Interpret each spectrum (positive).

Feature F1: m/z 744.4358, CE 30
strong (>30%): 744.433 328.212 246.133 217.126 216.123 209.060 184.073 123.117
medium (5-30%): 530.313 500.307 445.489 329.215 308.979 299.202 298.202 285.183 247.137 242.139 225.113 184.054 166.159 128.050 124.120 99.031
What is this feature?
Low-mass fragments fit 166.159 C11H20N+, 123.117 C9H15+. No formula scored well. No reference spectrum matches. RT = 1.3 min

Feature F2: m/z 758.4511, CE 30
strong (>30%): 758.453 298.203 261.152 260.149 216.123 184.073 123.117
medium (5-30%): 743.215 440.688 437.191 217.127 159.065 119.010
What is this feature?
Low-mass fragments fit 159.065 C7H11O4+, 123.117 C9H15+. No formula scored well. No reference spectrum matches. RT = 1.3 min

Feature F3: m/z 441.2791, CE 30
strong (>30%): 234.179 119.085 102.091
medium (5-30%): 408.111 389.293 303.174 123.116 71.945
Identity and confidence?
Low-mass fragments fit 123.116 C9H15+, 119.085 C9H11+, 102.091 C5H12NO+. No formula scored well. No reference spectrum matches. The spectrum may be mixed. RT = 1.3 min

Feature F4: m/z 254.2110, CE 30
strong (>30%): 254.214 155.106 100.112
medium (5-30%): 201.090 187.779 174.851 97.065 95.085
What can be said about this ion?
Ion formula probably C15H28NO2+. Estimated probability 0.83. RT = 1.3 min.
Peak assignments: 95.085 C7H11+; 97.065 C6H9O+; 100.112 C6H14N+; 155.106 C9H15O2+ loss of C6H13N; 254.214 C15H28NO2+ (precursor)

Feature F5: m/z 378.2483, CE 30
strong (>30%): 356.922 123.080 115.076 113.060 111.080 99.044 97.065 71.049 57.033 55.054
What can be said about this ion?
Ion C18H36NO7+, likely [M+NH4]+ of C18H32O7; structure open. Estimated probability 0.89. The spectrum may be mixed. RT = 1.5 min.
Peak assignments: 55.054 C4H7+; 57.033 C3H5O+; 71.049 C4H7O+; 97.065 C6H9O+; 99.044 C5H7O2+; 111.080 C7H11O+; 113.060 C6H9O2+; 123.080 C8H11O+

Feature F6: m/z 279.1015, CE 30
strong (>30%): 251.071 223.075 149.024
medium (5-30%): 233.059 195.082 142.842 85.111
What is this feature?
Ion formula probably C18H15O3+. This spectrum alone may not be enough to confirm it. Estimated probability 0.84. The spectrum may be mixed. RT = 1.5 min.
Peak assignments: 149.024 C8H5O3+; 223.075 C15H11O2+ loss of C3H4O; 233.059 C16H9O2+ loss of C2H6O
Structure candidates for C18H14O3 [M+H]+, most likely first: 0.18 2-ethoxy-3-phenylnaphthalene-1,4-dione, CCOC1=C(c2ccccc2)C(=O)c2ccccc2C1=O; 0.82 not listed

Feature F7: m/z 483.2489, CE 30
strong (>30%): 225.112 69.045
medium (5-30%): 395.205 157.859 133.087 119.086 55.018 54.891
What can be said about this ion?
Low-mass fragments fit 119.086 C9H11+, 69.045 C3H5N2+, 55.018 C3H3O+. No formula scored well. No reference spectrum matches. RT = 1.3 min

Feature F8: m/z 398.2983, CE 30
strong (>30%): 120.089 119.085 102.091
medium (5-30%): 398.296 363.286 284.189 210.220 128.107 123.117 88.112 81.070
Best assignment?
Low-mass fragments fit 123.117 C9H15+, 119.085 C9H11+, 102.091 C5H12NO+, 88.112 C5H14N+, 81.070 C6H9+. No formula scored well. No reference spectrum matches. The spectrum may be mixed. RT = 1.3 min

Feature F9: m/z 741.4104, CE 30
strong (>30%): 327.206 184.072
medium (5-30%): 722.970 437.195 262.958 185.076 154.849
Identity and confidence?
Tentative formulas, best first: C44H57N2O8+ 0.14. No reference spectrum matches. RT = 1.3 min

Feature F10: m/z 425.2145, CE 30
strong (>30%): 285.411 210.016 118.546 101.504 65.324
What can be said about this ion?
Ion formula probably C20H34NaO8+. This ion alone may not settle the call. Much of the strong signal is not assigned to this ion. RT = 1.3 min

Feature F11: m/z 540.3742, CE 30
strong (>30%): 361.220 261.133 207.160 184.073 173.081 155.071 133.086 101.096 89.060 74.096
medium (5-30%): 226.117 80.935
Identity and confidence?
Low-mass fragments fit 173.081 C8H13O4+, 133.086 C6H13O3+, 101.096 C6H13O+, 89.060 C4H9O2+, 74.096 C4H12N+. Possible markers: 133.086 (polyethylene glycol unit), 89.060 (polyethylene glycol unit). No formula scored well. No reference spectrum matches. RT = 1.5 min

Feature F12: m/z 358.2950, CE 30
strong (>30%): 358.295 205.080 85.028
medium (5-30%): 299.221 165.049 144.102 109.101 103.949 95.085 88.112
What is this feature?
Ion formula probably C20H40NO4+. Estimated probability 0.75. The spectrum may be mixed. RT = 1.4 min.
Peak assignments: 85.028 C4H5O2+; 88.112 C5H14N+; 95.085 C7H11+; 109.101 C8H13+; 144.102 C7H14NO2+; 299.221 C17H31O4+ loss of C3H9N; 358.295 C20H40NO4+ (precursor)

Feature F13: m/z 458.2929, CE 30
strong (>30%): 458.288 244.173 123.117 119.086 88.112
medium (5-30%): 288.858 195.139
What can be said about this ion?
Tentative formulas, best first: C24H44NO5S+ 0.50. Assuming C24H44NO5S+: peaks explained: 244.173 C13H26NOS+, 123.117 C9H15+, 119.086 C9H11+, 88.112 C5H14N+. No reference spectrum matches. The spectrum may be mixed. RT = 1.5 min

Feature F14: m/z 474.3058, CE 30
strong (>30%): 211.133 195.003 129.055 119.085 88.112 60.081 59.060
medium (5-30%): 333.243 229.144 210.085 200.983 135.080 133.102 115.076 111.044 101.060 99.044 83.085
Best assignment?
Low-mass fragments fit 135.080 C9H11O+, 129.055 C6H9O3+, 119.085 C9H11+, 111.044 C6H7O2+, 101.060 C5H9O2+, 99.044 C5H7O2+, 88.112 C5H14N+, 83.085 C6H11+, 60.081 C3H10N+, 59.060 C2H7N2+. No formula scored well. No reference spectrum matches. The spectrum may be mixed. RT = 1.5 min

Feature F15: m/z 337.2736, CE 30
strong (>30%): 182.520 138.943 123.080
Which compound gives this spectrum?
Ion formula C21H37O3+; adduct and structure open. This scan alone may not settle the call. Much of the strong signal is not assigned to this ion. The spectrum may be mixed. RT = 1.4 min

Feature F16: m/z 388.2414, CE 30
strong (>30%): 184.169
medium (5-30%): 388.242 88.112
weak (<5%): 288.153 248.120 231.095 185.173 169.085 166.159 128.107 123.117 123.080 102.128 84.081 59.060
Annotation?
Tentative formulas, best first: C22H34N3OS+ 0.76. If right, neutral C22H33N3OS, [M+H]+. Assuming C22H34N3OS+: assigned ions: 231.095 C13H15N2S+, 184.169 C11H22NO+, 88.112 C5H14N+, 84.081 C5H10N+. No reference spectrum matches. RT = 1.5 min

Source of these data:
Organism or sample type: Caenorhabditis elegans
Acquired on: Thermo Orbitrap ID-X Tribrid
Material: whole worms (day 1 adults)
Medium: NGM plates with OP50, 51 mM NaCl
Genotype: osm-8(dr170) ptr-23(dr180) double mutant
Time: day 1 adult
Method: positive mode lipidomics, C18
Sample: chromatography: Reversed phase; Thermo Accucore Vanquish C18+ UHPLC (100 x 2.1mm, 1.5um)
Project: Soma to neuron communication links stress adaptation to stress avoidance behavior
